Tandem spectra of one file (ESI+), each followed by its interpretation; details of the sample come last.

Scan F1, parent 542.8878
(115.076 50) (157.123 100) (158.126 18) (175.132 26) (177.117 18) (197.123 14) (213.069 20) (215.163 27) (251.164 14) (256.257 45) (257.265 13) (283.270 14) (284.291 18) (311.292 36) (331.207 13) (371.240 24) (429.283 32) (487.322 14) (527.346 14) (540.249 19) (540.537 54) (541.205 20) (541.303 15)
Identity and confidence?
By mass alone: 157.123 C9H17O2+, 115.076 C6H11O2+. Formula: undetermined. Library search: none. Retention time: 10.2 min.

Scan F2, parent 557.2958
(120.078 11) (133.086 17) (136.077 15) (147.101 8)[C7H15O3+] (159.093 8) (170.061 12) (170.118 14)[C9H16NO2+] (176.072 11) (199.106 8)[C9H15N2O3+] (211.148 7)[C16H19+] (212.143 8)[C15H18N+] (219.108 10)[C7H15N4O4+] (229.157 22) (245.132 11)[C19H17+] (254.129 11)[C15H16N3O+] (263.138 100)[C14H19N2O3+] (264.139 19) (269.130 7) (271.132 8)[C17H19O3+] (273.167 8) (287.139 8)[C16H19N2O3+] (295.163 20)[C15H23N2O4+] (299.103 7)[C16H15N2O4+] (309.100 9) (312.119 9)[C13H18N3O6+] (360.190 77)[C19H26N3O4+] (408.171 10) (555.239 12)
Identity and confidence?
C29H41N4O7+; most likely C29H40N4O7 as [M+H]+. No structure assigned. A better scan would help confirm this. (p = 0.88). Retention time: 7.5 min.

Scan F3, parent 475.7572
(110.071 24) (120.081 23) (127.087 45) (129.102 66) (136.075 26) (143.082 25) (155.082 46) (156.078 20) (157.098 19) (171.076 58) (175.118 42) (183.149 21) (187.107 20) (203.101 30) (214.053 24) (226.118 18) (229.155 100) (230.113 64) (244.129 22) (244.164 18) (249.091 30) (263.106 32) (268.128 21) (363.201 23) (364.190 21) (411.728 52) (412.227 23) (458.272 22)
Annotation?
By mass alone: 127.087 C6H11N2O+, 120.081 C8H10N+, 110.071 C5H8N3+. Commonly read as 120.081 (phenylalanine immonium), 110.071 (histidine immonium), though other structures fit. Formula: undetermined. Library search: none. Retention time: 3.8 min.

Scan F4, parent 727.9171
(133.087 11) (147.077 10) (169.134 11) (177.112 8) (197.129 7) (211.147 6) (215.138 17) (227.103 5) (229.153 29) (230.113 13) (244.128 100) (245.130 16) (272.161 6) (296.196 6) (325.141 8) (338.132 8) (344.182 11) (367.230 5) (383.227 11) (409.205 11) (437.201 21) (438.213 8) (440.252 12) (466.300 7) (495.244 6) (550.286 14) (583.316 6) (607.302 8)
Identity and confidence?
By mass alone: 169.134 C9H17N2O+, 133.087 C6H13O3+. Formula: undetermined. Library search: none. Retention time: 6.0 min.

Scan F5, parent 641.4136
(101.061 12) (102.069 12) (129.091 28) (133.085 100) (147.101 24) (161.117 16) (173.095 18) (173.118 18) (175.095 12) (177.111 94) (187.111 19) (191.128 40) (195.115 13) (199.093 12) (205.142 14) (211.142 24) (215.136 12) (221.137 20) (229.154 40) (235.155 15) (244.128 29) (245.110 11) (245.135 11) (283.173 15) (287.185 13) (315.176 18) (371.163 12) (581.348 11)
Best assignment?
By mass alone: 173.118 C9H17O3+, 161.117 C8H17O3+. Formula: undetermined. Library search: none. Retention time: 7.1 min.

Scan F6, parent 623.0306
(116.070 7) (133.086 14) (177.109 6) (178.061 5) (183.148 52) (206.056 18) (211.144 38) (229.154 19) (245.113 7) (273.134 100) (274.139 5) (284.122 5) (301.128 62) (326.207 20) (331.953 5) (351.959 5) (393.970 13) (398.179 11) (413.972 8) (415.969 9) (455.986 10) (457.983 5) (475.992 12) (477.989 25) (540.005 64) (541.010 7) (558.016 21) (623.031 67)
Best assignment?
By mass alone: 133.086 C6H13O3+, 116.070 C5H10NO2+. Formula: undetermined. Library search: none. Retention time: 6.5 min.

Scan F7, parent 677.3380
(140.068 9) (156.083 7) (173.086 7) (183.144 6) (211.149 8) (223.116 8)[C9H19O6+] (229.055 7)[C6H13O9+] (229.152 11) (244.131 7) (245.121 10) (258.145 8) (286.130 7) (308.103 7) (327.165 11)[C13H27O9+] (339.251 6) (340.251 6) (345.006 6) (361.079 9) (365.139 8) (365.229 8) (373.190 6) (472.187 6) (489.211 7) (515.278 100)[C24H44NaO10+] (516.289 20) (517.279 8) (675.323 6) (677.337 80)[C30H54NaO15+ precursor]
Which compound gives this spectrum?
C30H54NaO15+; most likely C30H54O15 as [M+Na]+. No structure assigned. A better scan would help confirm this. (p = 0.72). Retention time: 8.6 min.

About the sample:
Source: Cutibacterium acnes
Instrument: maXis
Study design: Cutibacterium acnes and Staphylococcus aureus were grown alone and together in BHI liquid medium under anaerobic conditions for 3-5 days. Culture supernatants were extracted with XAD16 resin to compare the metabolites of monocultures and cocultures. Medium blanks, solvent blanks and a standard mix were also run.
Run details: treatment: monoculture; strain: KPA171202; setting: anaerobic culture; method: C18 reversed phase, ESI positive, maXis Q-TOF; material: culture supernatant XAD16 extract; medium: BHI liquid medium
Study: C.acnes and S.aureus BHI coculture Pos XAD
